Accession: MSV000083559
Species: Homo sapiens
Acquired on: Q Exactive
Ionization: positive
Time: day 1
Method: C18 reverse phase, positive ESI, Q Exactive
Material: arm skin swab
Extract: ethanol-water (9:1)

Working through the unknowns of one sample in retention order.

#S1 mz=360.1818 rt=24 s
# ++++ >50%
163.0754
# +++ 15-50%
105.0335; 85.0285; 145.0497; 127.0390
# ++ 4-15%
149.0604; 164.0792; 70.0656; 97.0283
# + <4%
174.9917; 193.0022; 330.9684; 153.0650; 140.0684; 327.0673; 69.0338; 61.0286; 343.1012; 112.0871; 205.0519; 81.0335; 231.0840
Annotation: Tentatively Di(propylene glycol) dibenzoate, CC(COCC(C)OC(=O)c1ccccc1)OC(=O)c1ccccc1 or a related isomer (C20H22O5, [M+NH4]+). Class: Benzene and substituted derivatives. A better scan would help confirm this.
Structure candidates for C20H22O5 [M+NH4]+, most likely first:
- Di(propylene glycol) dibenzoate, CC(COCC(C)OC(=O)c1ccccc1)OC(=O)c1ccccc1 26%
- 2-(2-benzoyloxypropoxy)propyl benzoate, CC(COC(=O)c1ccccc1)OCC(C)OC(=O)c1ccccc1 13%
- 2-(1-benzoyloxypropan-2-yloxy)propyl benzoate, CC(COC(=O)c1ccccc1)OC(C)COC(=O)c1ccccc1 7%
- 3-(3-benzoyloxypropoxy)propyl benzoate, O=C(OCCCOCCCOC(=O)c1ccccc1)c1ccccc1 4%
- not listed 50%

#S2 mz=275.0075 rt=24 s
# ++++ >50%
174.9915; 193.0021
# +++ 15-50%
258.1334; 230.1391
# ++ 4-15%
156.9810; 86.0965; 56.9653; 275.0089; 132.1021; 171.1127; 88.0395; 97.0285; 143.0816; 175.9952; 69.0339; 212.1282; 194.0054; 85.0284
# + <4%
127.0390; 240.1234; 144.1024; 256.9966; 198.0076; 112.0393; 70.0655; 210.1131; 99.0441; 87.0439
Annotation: Likely metal adduct ion. A better scan would help confirm this.

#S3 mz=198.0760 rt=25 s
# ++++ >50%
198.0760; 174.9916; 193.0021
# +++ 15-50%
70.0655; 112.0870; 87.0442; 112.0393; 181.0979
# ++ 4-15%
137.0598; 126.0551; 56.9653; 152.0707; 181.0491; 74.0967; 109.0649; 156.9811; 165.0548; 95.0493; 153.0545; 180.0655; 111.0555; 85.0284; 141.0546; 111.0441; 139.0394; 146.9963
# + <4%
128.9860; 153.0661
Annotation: Probably not a sample metabolite as such: calcium adduct ion, CaC3H16N3O4+.

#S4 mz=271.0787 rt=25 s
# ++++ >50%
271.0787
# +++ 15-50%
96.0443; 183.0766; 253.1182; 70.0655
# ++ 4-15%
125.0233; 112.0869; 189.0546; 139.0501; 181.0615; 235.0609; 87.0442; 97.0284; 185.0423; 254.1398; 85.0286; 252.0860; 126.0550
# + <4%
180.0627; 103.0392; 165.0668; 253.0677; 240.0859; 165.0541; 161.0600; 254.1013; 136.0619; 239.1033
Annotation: Mass differences fit H2O to 253.0677. Low-mass fragments fit 139.0501 C6H7N2O2+, 87.0442 C4H7O2+, 70.0655 C4H8N+. Often a marker: 70.0655 (proline immonium); isomers are possible. No confident formula. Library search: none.

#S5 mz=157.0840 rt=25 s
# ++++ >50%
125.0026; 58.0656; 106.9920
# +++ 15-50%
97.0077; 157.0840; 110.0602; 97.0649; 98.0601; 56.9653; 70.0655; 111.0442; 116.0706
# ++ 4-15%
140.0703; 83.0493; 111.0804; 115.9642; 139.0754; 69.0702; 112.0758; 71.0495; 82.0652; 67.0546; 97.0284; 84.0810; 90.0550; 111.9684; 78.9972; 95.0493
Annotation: Low-mass fragments fit 116.0706 C5H10NO2+, 84.0810 C5H10N+, 82.0652 C5H8N+. No confident formula. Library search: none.

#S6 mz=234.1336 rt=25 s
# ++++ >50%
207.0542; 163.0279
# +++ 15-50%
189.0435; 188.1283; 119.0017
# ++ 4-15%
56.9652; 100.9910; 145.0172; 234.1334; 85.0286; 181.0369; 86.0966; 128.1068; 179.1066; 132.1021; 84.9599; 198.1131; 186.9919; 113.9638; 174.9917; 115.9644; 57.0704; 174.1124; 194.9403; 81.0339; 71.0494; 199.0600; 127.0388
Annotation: Mass differences fit CH2O2 to 188.1283. C10H20NO5+; most likely C10H19NO5 as [M+H]+. No structure assigned. Much of the strong signal is not assigned to this ion.

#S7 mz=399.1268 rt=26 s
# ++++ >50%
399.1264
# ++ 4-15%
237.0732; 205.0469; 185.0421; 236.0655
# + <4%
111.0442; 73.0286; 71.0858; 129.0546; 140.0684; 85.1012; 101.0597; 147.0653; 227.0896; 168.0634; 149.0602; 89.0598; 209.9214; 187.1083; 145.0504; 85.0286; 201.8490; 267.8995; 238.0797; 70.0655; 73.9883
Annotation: Mass differences fit C6H10O5 to 237.0732. C16H24NaO10+; most likely C16H24O10 as [M+Na]+. No structure assigned.

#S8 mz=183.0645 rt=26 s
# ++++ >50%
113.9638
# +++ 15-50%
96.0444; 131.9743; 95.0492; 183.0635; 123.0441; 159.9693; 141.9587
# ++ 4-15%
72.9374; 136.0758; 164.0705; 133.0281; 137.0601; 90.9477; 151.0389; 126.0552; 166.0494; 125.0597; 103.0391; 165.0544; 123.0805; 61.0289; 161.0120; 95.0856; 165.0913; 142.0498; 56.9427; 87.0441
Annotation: Mass differences fit C2H4O2 to 123.0441. Ion formula C9H11O4+; adduct and structure open. A better scan would help confirm this. Much of the strong signal is not assigned to this ion.

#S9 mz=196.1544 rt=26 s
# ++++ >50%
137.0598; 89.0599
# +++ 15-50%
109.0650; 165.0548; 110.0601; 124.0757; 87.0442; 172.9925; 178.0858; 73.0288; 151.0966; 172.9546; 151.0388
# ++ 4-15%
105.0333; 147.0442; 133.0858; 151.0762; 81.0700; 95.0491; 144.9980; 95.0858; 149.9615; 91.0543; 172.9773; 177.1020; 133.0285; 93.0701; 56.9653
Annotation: Mass differences fit C2H7N to 151.0966. Ion formula C8H22NO4+; adduct and structure open. A better scan would help confirm this.

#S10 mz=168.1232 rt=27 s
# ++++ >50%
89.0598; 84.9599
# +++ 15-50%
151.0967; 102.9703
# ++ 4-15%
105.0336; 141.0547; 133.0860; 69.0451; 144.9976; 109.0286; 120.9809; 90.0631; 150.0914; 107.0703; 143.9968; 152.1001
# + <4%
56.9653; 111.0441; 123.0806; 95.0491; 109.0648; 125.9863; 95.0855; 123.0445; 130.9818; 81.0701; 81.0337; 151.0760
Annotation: Mass differences fit NH3 to 151.0967. [M+NH4]+ of C6H14O4; best candidate, uncertain: Triethylene glycol, OCCOCCOCCO.
Structure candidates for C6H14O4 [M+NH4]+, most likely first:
- Triethylene glycol, OCCOCCOCCO 69%
- not listed 31%

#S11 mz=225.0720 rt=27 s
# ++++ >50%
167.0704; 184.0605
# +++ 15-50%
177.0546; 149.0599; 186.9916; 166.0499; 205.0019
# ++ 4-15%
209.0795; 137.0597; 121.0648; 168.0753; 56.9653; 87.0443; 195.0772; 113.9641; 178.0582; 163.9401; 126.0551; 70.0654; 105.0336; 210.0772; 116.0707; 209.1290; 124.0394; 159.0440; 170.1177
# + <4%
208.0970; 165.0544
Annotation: Tentative composition C9H14NaO5+. A better scan would help confirm this. Much of the strong signal is not assigned to this ion.

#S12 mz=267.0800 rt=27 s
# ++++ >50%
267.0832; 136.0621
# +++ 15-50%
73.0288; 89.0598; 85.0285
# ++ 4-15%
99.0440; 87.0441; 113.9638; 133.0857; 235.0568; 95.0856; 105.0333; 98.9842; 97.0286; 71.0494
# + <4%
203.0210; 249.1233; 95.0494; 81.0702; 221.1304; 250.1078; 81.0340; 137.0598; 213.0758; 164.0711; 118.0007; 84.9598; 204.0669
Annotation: Low-mass fragments fit 89.0598 C4H9O2+, 85.0285 C4H5O2+, 73.0288 C3H5O2+. Often a marker: 89.0598 (polyethylene glycol unit); isomers are possible. Ranked ion formulas (unconfirmed): C12H15N2O3S+ (79% of fragment height). If right, neutral C12H14N2O3S, [M+H]+. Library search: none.

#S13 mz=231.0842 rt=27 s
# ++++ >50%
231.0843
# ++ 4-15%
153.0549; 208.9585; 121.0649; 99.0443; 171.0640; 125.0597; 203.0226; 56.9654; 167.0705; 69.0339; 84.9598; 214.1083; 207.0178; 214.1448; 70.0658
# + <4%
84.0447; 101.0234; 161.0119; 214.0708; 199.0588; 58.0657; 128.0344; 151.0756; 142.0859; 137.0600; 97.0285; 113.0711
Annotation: Mass differences fit CH4O to 199.0588, C2H4O2 to 171.0640. Low-mass fragments fit 84.0447 C4H6NO+, 70.0658 C4H8N+, 69.0339 C4H5O+. Often a marker: 84.0447 (glutamate or glutamine fragment), 70.0658 (proline immonium); isomers are possible. No confident formula. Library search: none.

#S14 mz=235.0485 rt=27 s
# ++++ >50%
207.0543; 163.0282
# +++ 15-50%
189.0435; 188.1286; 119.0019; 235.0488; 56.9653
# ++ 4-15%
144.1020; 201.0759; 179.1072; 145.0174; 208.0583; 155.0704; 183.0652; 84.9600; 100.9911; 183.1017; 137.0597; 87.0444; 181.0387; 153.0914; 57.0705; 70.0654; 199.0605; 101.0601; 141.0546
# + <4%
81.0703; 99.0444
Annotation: Likely metal adduct ion.

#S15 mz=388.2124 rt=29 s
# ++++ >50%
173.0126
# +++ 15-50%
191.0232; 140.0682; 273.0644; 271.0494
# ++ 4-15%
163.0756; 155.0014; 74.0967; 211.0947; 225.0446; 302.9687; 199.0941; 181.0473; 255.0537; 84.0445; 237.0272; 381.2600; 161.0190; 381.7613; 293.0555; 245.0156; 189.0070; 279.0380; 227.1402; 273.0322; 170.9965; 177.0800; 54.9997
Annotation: Tentative composition C22H30NO5+. A better scan would help confirm this. Much of the strong signal is not assigned to this ion.
